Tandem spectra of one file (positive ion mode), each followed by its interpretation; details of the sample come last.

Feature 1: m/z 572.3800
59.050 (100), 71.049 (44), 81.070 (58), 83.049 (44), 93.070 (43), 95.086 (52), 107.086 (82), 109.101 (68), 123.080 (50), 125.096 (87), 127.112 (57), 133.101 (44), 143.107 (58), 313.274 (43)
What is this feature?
Ion formula probably C30H54NO9+. This scan alone may not settle the call. RT 3.8 min.
Assigned peaks: 59.050 C3H7O+; 71.049 C4H7O+; 81.070 C6H9+; 83.049 C5H7O+; 93.070 C7H9+; 95.086 C7H11+; 107.086 C8H11+; 109.101 C8H13+; 125.096 C8H13O+; 127.112 C8H15O+; 133.101 C10H13+; 143.107 C8H15O2+; 313.274 C19H37O3+

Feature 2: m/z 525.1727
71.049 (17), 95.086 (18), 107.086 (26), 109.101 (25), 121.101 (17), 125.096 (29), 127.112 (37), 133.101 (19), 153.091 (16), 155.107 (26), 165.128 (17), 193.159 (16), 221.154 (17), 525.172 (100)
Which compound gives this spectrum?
Ion formula probably C26H30NaO10+. Another ion of the same compound would help confirm this. RT 3.9 min.
Assigned peaks: 71.049 C4H7O+; 95.086 C7H11+; 107.086 C8H11+; 109.101 C8H13+; 121.101 C9H13+; 125.096 C8H13O+; 127.112 C8H15O+; 133.101 C10H13+; 153.091 C9H13O2+; 155.107 C9H15O2+; 165.128 C11H17O+; 193.159 C13H21O+; 221.154 C14H21O2+; 525.172 precursor

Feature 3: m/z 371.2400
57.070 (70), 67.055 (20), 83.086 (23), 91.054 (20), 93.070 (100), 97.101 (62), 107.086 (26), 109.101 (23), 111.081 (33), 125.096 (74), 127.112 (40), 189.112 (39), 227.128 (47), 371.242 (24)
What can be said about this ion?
Ion formula probably C20H35O6+. RT 3.8 min.
Assigned peaks: 57.070 C4H9+; 67.055 C5H7+; 83.086 C6H11+; 91.054 C7H7+; 93.070 C7H9+; 97.101 C7H13+; 107.086 C8H11+; 109.101 C8H13+; 111.081 C7H11O+; 125.096 C8H13O+; 127.112 C8H15O+; 189.112 C9H17O4+; 227.128 C12H19O4+; 371.242 precursor

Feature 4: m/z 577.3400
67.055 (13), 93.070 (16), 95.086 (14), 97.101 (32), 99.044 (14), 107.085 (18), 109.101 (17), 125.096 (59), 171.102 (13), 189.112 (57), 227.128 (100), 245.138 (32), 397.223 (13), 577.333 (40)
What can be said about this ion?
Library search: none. Tentative formulas, best first: C32H49O9+ (96% of fragment height); C29H53O9S+ (96% of fragment height). Low-mass fragments fit 109.101 C8H13+, 107.085 C8H11+, 97.101 C7H13+, 95.086 C7H11+, 93.070 C7H9+, 67.055 C5H7+. RT 3.8 min.

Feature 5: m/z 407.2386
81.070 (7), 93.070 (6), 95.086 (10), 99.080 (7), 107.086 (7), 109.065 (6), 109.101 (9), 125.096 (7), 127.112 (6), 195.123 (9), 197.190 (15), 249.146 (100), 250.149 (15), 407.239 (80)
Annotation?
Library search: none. Tentative formulas, best first: C18H35N2O8+ (94% of fragment height). If right, neutral C18H34N2O8, [M+H]+. Assuming C18H35N2O8+: peaks explained: 249.146 C10H21N2O5+, 197.190 C13H25O+, 195.123 C8H19O5+, 127.112 C8H15O+, 125.096 C8H13O+, 109.101 C8H13+, 109.065 C7H9O+, 107.086 C8H11+, 99.080 C6H11O+, 95.086 C7H11+, 93.070 C7H9+, 81.070 C6H9+. RT 3.9 min.

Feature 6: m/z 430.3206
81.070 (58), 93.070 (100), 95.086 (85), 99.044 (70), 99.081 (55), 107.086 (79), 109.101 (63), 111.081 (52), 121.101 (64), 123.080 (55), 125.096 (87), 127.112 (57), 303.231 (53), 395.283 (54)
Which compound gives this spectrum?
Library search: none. No confident formula. Losses from the precursor: H2O + NH3 to 395.283. Low-mass fragments fit 121.101 C9H13+, 109.101 C8H13+, 107.086 C8H11+, 95.086 C7H11+, 93.070 C7H9+, 81.070 C6H9+. RT 3.9 min.

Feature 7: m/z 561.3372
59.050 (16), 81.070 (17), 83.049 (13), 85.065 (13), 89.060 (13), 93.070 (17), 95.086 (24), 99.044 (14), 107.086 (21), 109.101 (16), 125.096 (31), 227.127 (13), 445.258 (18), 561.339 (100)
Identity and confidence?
Likely formula C30H50O8 ([M+Na]+, ion C30H50NaO8+). This scan alone may not settle the call. RT 3.9 min.
Assigned peaks: 59.050 C3H7O+; 81.070 C6H9+; 83.049 C5H7O+; 85.065 C5H9O+; 93.070 C7H9+; 95.086 C7H11+; 99.044 C5H7O2+; 107.086 C8H11+; 109.101 C8H13+; 125.096 C8H13O+; 445.258 C24H38NaO6+; 561.339 precursor

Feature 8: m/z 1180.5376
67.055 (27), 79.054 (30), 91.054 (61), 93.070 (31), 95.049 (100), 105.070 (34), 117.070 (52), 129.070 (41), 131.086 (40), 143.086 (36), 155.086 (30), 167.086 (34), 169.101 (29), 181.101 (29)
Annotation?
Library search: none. No confident formula. Low-mass fragments fit 169.101 C13H13+, 155.086 C12H11+, 143.086 C11H11+, 131.086 C10H11+, 129.070 C10H9+, 117.070 C9H9+, 105.070 C8H9+, 93.070 C7H9+, 91.054 C7H7+, 79.054 C6H7+, 67.055 C5H7+. RT 3.9 min.

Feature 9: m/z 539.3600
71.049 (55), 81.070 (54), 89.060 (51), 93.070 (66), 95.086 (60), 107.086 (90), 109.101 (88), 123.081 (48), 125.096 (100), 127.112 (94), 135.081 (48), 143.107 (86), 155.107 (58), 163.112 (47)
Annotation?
Ion formula probably C30H51O8+. RT 3.9 min.
Assigned peaks: 71.049 C4H7O+; 81.070 C6H9+; 93.070 C7H9+; 95.086 C7H11+; 107.086 C8H11+; 109.101 C8H13+; 125.096 C8H13O+; 127.112 C8H15O+; 135.081 C9H11O+; 143.107 C8H15O2+; 155.107 C9H15O2+; 163.112 C11H15O+

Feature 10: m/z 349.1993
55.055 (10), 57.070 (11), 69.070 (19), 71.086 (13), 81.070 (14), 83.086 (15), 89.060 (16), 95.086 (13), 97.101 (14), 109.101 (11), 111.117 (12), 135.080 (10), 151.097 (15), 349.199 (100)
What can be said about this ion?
Likely formula C18H30O5 ([M+Na]+, ion C18H30NaO5+). RT 3.9 min.
Assigned peaks: 55.055 C4H7+; 57.070 C4H9+; 69.070 C5H9+; 71.086 C5H11+; 81.070 C6H9+; 83.086 C6H11+; 95.086 C7H11+; 97.101 C7H13+; 109.101 C8H13+; 111.117 C8H15+; 135.080 C9H11O+; 151.097 C6H15O4+; 349.199 precursor

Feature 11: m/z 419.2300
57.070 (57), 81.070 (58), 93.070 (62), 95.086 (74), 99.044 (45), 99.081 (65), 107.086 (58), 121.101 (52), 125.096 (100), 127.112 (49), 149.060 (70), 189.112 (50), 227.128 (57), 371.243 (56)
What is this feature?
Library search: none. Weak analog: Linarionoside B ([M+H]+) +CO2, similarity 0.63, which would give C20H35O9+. Tentative formulas, best first: C20H35O9+ (100% of fragment height). Low-mass fragments fit 121.101 C9H13+, 107.086 C8H11+, 95.086 C7H11+, 93.070 C7H9+, 81.070 C6H9+, 57.070 C4H9+. RT 3.8 min.

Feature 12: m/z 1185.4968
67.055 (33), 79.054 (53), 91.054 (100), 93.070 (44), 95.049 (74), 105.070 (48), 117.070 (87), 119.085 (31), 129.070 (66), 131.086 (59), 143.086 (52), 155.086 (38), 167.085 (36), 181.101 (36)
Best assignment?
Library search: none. No confident formula. Low-mass fragments fit 155.086 C12H11+, 143.086 C11H11+, 131.086 C10H11+, 129.070 C10H9+, 119.085 C9H11+, 117.070 C9H9+, 105.070 C8H9+, 93.070 C7H9+, 91.054 C7H7+, 79.054 C6H7+, 67.055 C5H7+. RT 3.9 min.

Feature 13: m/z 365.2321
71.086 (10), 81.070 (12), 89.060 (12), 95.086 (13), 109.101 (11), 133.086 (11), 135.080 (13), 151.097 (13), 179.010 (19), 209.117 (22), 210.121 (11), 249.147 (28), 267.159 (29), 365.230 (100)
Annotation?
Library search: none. Tentative formulas, best first: C21H33O5+ (85% of fragment height). Assuming C21H33O5+: fragments: 267.159 C15H23O4+, 249.147 C15H21O3+, 209.117 C12H17O3+, 151.097 C6H15O4+, 135.080 C9H11O+, 109.101 C8H13+, 95.086 C7H11+, 81.070 C6H9+, 71.086 C5H11+. RT 3.9 min.

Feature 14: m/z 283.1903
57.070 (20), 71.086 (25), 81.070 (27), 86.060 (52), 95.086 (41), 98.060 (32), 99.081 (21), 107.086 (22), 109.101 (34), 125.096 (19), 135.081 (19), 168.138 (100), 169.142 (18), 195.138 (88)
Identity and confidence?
Likely formula C16H26O4 ([M+H]+, ion C16H27O4+). This scan alone may not settle the call. RT 3.9 min.
Assigned peaks: 57.070 C4H9+; 71.086 C5H11+; 81.070 C6H9+; 95.086 C7H11+; 99.081 C6H11O+; 107.086 C8H11+; 109.101 C8H13+; 125.096 C8H13O+; 135.081 C9H11O+; 195.138 C12H19O2+ (C4H8O2 lost)

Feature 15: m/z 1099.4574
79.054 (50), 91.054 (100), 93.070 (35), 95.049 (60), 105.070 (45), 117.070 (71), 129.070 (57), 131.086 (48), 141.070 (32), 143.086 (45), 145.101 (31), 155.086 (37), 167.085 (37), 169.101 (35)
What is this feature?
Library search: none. No confident formula. Low-mass fragments fit 169.101 C13H13+, 155.086 C12H11+, 145.101 C11H13+, 143.086 C11H11+, 141.070 C11H9+, 131.086 C10H11+, 129.070 C10H9+, 117.070 C9H9+, 105.070 C8H9+, 93.070 C7H9+, 91.054 C7H7+, 79.054 C6H7+. RT 3.8 min.

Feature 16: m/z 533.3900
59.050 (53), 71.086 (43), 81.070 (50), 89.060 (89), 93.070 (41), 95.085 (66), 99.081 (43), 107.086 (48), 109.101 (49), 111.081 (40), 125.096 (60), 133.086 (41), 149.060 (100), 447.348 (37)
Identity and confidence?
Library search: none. No confident formula. Low-mass fragments fit 133.086 C6H13O3+, 109.101 C8H13+, 107.086 C8H11+, 95.085 C7H11+, 93.070 C7H9+, 89.060 C4H9O2+, 81.070 C6H9+, 71.086 C5H11+, 59.050 C3H7O+. RT 4.0 min.

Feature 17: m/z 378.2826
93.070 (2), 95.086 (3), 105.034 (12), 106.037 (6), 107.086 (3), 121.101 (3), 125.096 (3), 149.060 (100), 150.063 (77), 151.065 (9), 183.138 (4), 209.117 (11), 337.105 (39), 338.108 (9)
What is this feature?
Ion formula probably C19H40NO6+. This scan alone may not settle the call. Much of the strong signal is not assigned to this ion. RT 3.8 min.

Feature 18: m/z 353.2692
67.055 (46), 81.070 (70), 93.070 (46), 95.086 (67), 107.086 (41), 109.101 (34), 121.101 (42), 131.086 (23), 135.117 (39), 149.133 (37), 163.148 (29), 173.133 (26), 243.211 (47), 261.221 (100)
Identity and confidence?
A weak lead: MG 18:3, C21H36O4, [M+H]+. RT 3.8 min.
Assigned peaks: 67.055 C5H7+; 81.070 C6H9+; 93.070 C7H9+; 95.086 C7H11+; 107.086 C8H11+; 109.101 C8H13+; 121.101 C9H13+; 131.086 C10H11+; 135.117 C10H15+; 149.133 C11H17+; 163.148 C12H19+; 173.133 C13H17+; 243.211 C18H27+; 261.221 C18H29O+ (C3H8O3 lost)

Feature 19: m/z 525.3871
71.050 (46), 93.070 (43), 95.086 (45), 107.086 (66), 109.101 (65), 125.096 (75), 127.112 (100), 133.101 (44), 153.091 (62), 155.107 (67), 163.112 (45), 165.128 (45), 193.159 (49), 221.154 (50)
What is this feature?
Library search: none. No confident formula. Low-mass fragments fit 133.101 C10H13+, 109.101 C8H13+, 107.086 C8H11+, 95.086 C7H11+, 93.070 C7H9+, 71.050 C4H7O+. RT 3.8 min.

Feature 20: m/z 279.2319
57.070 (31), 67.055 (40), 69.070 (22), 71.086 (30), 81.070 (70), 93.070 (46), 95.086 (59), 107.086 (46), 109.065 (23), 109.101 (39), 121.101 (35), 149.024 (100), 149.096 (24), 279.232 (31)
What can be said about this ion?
Ion formula C18H31O2+; adduct and structure open. RT 4.0 min.
Assigned peaks: 57.070 C4H9+; 67.055 C5H7+; 69.070 C5H9+; 71.086 C5H11+; 81.070 C6H9+; 93.070 C7H9+; 95.086 C7H11+; 107.086 C8H11+; 109.065 C7H9O+; 109.101 C8H13+; 121.101 C9H13+; 149.096 C10H13O+; 279.232 precursor

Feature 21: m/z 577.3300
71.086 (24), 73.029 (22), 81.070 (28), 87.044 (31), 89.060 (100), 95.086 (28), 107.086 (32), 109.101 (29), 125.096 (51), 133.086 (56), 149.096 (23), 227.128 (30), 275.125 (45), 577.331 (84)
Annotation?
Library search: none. No confident formula. Low-mass fragments fit 109.101 C8H13+, 107.086 C8H11+, 95.086 C7H11+, 89.060 C4H9O2+, 87.044 C4H7O2+, 81.070 C6H9+, 73.029 C3H5O2+, 71.086 C5H11+. RT 4.0 min.

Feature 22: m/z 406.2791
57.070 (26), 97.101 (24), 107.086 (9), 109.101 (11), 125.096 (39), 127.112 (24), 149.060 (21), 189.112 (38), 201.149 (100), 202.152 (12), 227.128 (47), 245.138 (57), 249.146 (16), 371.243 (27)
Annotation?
Ion formula probably C20H40NO7+. RT 3.8 min.
Assigned peaks: 57.070 C4H9+; 97.101 C7H13+; 107.086 C8H11+; 109.101 C8H13+; 125.096 C8H13O+; 127.112 C8H15O+; 149.060 C9H9O2+; 189.112 C9H17O4+; 201.149 C11H21O3+; 245.138 C12H21O5+; 371.243 C20H35O6+ (H2O + NH3 lost)

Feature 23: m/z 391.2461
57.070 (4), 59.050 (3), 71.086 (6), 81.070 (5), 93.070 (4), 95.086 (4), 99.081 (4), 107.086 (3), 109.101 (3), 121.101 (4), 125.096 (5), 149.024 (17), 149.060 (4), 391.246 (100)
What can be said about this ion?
Likely formula C21H36O5 ([M+Na]+, ion C21H36NaO5+). This scan alone may not settle the call. RT 3.9 min.
Assigned peaks: 57.070 C4H9+; 59.050 C3H7O+; 71.086 C5H11+; 81.070 C6H9+; 93.070 C7H9+; 95.086 C7H11+; 99.081 C6H11O+; 107.086 C8H11+; 109.101 C8H13+; 121.101 C9H13+; 125.096 C8H13O+; 149.024 C8H5O3+; 149.060 C9H9O2+; 391.246 precursor

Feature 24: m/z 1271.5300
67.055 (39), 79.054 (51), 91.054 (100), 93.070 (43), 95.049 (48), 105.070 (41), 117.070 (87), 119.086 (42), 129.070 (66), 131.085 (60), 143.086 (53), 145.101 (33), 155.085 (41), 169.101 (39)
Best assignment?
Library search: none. No confident formula. Low-mass fragments fit 169.101 C13H13+, 155.085 C12H11+, 145.101 C11H13+, 143.086 C11H11+, 131.085 C10H11+, 129.070 C10H9+, 119.086 C9H11+, 117.070 C9H9+, 105.070 C8H9+, 93.070 C7H9+, 91.054 C7H7+, 79.054 C6H7+, 67.055 C5H7+. RT 3.9 min.

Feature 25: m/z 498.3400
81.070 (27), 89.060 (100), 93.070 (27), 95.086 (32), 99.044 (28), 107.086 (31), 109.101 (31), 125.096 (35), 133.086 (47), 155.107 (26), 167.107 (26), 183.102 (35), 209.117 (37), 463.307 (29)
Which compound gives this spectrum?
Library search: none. Tentative formulas, best first: C27H48NO7+ (100% of fragment height). Low-mass fragments fit 109.101 C8H13+, 107.086 C8H11+, 95.086 C7H11+, 93.070 C7H9+, 89.060 C4H9O2+, 81.070 C6H9+. RT 3.9 min.

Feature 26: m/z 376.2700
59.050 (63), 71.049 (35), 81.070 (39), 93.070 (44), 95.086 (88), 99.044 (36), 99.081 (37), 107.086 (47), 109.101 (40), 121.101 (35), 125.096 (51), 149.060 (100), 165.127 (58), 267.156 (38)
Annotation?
Likely formula C19H34O6 ([M+NH4]+, ion C19H38NO6+). RT 3.9 min.
Assigned peaks: 59.050 C3H7O+; 71.049 C4H7O+; 81.070 C6H9+; 93.070 C7H9+; 95.086 C7H11+; 99.044 C5H7O2+; 99.081 C6H11O+; 107.086 C8H11+; 109.101 C8H13+; 121.101 C9H13+; 125.096 C8H13O+; 149.060 C9H9O2+; 165.127 C11H17O+

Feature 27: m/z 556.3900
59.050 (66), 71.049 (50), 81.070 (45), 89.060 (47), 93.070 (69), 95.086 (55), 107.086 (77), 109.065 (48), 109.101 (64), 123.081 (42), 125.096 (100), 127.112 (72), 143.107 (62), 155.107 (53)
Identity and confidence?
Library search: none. No confident formula. Low-mass fragments fit 109.101 C8H13+, 107.086 C8H11+, 95.086 C7H11+, 93.070 C7H9+, 89.060 C4H9O2+, 81.070 C6H9+, 71.049 C4H7O+, 59.050 C3H7O+. RT 3.9 min.

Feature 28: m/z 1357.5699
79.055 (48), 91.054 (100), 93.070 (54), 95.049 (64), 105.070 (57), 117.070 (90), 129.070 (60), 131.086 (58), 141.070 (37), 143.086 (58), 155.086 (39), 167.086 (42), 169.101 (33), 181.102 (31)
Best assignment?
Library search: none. No confident formula. Low-mass fragments fit 169.101 C13H13+, 155.086 C12H11+, 143.086 C11H11+, 141.070 C11H9+, 131.086 C10H11+, 129.070 C10H9+, 117.070 C9H9+, 105.070 C8H9+, 93.070 C7H9+, 91.054 C7H7+, 79.055 C6H7+. RT 4.0 min.

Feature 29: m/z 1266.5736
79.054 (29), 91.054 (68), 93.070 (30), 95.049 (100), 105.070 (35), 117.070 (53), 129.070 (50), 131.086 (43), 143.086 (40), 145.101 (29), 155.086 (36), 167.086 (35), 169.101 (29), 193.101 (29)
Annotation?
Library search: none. No confident formula. Low-mass fragments fit 169.101 C13H13+, 155.086 C12H11+, 145.101 C11H13+, 143.086 C11H11+, 131.086 C10H11+, 129.070 C10H9+, 117.070 C9H9+, 105.070 C8H9+, 93.070 C7H9+, 91.054 C7H7+, 79.054 C6H7+. RT 3.9 min.

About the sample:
Species: Homo sapiens
Acquired on: Q Exactive
Run details: method: C18 reverse phase, positive ESI, Q Exactive; extract: ethanol-water (9:1); material: oral cavity swab; time: day 2
